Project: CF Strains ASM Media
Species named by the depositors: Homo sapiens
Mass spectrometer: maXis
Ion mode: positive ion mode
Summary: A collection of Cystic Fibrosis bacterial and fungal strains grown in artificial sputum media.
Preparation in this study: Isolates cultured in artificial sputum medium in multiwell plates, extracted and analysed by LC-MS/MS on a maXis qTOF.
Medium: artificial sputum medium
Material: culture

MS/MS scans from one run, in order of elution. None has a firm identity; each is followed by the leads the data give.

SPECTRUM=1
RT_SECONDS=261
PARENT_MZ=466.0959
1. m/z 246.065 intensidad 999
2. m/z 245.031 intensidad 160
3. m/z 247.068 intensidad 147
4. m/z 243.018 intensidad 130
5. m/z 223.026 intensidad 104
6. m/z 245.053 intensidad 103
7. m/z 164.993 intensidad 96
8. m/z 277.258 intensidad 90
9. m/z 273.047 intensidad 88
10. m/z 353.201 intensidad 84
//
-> Ranked ion formulas (unconfirmed): C16H24N3O9S2+ (87% of fragment height).

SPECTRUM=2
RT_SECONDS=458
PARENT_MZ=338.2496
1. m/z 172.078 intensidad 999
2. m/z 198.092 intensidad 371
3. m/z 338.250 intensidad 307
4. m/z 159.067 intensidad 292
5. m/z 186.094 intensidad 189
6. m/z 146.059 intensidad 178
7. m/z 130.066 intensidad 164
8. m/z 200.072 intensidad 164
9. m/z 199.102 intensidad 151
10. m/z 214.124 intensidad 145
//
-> Small ions: 130.066 C9H8N+.

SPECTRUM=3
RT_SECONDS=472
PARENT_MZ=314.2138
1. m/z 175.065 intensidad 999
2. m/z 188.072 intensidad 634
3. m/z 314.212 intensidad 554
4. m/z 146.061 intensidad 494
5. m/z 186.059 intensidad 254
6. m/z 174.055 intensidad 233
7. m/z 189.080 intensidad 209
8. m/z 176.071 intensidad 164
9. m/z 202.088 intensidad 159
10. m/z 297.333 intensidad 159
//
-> Assigned ions: 188.072 C11H10NO2+, 174.055 C10H8NO2+, 146.061 C9H8NO+. Best ion formula, uncertain: C20H28NO2+.

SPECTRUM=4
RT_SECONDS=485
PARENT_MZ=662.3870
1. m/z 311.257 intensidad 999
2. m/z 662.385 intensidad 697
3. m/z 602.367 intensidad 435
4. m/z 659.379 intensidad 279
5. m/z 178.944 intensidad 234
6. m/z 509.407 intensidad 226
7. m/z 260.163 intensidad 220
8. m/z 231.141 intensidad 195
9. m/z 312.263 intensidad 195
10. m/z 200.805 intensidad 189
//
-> Precursor loses C2H4O2 to 602.367.

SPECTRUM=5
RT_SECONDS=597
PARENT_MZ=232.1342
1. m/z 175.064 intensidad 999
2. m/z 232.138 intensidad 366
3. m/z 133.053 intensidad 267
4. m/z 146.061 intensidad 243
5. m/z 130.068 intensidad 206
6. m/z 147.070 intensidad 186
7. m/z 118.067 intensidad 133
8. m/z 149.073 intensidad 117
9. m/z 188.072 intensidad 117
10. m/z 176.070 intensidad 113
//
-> Ion C14H18NO2+, likely [M+H]+ of C14H17NO2; structure open. (p = 0.89).
Structure candidates for C14H17NO2 [M+H]+, most likely first: 3-hydroxy-2-pentyl-1H-quinolin-4-one, CCCCCc1nc2ccccc2c(O)c1O (in silico) (0.14) | none of these (0.86)

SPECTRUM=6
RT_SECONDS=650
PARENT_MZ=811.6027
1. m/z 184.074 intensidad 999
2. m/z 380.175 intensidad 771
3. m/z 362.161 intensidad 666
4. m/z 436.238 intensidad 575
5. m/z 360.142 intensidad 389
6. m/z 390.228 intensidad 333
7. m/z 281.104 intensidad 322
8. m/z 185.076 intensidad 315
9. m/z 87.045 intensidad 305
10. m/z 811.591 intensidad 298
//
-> A weak lead: PC 38:4, C46H84NO8P, [M+H]+. What was isolated is the M+1 isotope of that ion. (p = 0.58)

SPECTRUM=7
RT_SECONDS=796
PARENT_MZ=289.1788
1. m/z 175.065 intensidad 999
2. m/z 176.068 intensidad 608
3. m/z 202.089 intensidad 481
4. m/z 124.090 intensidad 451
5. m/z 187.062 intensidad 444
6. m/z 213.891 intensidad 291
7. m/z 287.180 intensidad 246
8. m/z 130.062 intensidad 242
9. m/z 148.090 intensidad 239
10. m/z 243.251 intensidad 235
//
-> Best ion formula, uncertain: C18H25O3+. The call may need more than this one scan. Some main peaks are unassigned, so the spectrum may be mixed.
